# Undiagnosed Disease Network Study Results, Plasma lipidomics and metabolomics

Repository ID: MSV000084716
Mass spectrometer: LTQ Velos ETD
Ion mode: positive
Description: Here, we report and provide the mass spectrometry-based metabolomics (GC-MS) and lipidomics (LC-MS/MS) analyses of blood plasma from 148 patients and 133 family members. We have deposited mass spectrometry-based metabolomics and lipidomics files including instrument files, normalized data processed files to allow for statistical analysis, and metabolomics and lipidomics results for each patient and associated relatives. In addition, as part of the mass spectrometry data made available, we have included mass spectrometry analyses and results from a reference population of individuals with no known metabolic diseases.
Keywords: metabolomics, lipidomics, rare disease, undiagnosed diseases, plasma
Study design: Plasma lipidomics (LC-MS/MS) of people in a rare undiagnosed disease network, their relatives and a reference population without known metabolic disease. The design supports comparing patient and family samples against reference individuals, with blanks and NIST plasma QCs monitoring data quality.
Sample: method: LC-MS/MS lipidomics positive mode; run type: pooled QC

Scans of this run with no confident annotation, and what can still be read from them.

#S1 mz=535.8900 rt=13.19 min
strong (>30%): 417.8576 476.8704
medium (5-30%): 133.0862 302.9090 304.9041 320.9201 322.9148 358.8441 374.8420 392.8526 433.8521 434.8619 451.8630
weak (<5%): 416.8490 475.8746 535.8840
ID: Reads as inorganic or metal-containing ion. (p = 0.80)

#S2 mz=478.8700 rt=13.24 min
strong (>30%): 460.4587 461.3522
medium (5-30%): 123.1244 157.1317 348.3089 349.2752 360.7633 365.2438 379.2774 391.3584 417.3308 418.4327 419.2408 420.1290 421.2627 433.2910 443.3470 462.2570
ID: Reads as inorganic or metal-containing ion. This scan alone may not settle the call. (p = 0.78)

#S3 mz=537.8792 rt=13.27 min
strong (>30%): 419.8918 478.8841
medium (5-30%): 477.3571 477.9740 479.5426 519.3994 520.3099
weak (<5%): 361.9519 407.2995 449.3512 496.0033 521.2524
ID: Reads as inorganic or metal-containing ion. This scan alone may not settle the call. (p = 0.78)

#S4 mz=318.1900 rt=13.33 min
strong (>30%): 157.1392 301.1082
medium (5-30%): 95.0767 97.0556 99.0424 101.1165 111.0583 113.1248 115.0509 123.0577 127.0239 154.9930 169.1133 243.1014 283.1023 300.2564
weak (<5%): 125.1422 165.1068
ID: Composition C15H28NO6+; not identified further. This scan alone may not settle the call. Much of the strong signal is not assigned to this ion.

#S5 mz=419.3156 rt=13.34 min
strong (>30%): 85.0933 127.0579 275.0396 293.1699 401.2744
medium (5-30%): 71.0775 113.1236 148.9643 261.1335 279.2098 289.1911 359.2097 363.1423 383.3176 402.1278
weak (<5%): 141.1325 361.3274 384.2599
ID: Composition C26H43O4+; not identified further. This scan alone may not settle the call. Much of the strong signal is not assigned to this ion.

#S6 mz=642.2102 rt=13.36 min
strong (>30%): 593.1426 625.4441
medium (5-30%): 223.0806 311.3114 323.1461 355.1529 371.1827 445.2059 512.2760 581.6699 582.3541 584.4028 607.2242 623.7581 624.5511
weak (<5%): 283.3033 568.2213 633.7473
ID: Reads as siloxane background ion. This scan alone may not settle the call. (p = 0.93)

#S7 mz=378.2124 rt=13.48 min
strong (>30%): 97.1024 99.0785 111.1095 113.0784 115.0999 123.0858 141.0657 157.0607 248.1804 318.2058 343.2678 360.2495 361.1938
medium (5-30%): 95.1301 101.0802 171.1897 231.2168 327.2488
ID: Best ion formula, uncertain: C17H32NO8+. This scan alone may not settle the call.

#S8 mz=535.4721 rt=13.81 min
strong (>30%): 109.1012 [C8H13+] 535.4722 [C34H63O4+ (precursor)]
medium (5-30%): 93.0697 [C7H9+] 95.0854 [C7H11+] 97.1010 [C7H13+] 107.0854 [C8H11+] 111.1168 [C8H15+] 121.1012 [C9H13+] 123.1169 [C9H15+] 135.1170 [C10H15+] 149.1328 [C11H17+] 191.1798 [C14H23+] 209.1902 [C14H25O+] 253.2530 [C17H33O+] 417.8575 476.8707
weak (<5%): 111.0805 [C7H11O+] 137.1327 [C10H17+]
ID: Best ion formula, uncertain: C34H63O4+.

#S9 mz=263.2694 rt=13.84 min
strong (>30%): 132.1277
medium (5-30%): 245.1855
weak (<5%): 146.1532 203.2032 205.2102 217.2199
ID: Best ion formula, uncertain: C14H35N2O2+. This scan alone may not settle the call. Much of the strong signal is not assigned to this ion.

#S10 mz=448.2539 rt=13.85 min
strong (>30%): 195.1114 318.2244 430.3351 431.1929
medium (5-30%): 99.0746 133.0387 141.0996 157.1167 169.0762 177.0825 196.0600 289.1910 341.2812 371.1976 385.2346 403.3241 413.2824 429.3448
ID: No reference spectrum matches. No formula scored well.

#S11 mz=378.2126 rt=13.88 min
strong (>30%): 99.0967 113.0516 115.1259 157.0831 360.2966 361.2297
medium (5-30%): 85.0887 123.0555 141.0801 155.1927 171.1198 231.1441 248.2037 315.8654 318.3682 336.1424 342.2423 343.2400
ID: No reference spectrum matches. No formula scored well. Fragments with one fitting formula: 123.0555 C6H7N2O+.

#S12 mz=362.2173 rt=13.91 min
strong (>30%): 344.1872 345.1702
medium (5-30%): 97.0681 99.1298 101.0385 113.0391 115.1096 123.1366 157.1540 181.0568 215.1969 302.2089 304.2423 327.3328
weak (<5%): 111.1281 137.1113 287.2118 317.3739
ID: Composition C17H32NO7+; not identified further. This scan alone may not settle the call.

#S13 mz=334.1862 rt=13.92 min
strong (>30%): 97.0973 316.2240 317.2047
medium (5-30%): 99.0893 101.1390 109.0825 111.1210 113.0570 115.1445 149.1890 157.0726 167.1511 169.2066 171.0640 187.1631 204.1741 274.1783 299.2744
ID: Best ion formula, uncertain: C15H28NO7+. This scan alone may not settle the call.

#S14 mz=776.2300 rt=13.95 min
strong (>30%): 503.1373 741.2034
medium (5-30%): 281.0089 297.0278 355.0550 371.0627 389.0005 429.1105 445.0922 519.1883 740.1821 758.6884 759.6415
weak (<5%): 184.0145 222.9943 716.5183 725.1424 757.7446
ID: Reads as siloxane background ion. This scan alone may not settle the call. (p = 0.91)

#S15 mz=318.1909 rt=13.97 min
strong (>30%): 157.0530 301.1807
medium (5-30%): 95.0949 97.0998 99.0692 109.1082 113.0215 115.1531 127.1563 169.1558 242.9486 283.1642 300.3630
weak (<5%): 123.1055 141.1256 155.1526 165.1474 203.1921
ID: Composition C15H28NO6+; not identified further. This scan alone may not settle the call. Much of the strong signal is not assigned to this ion.
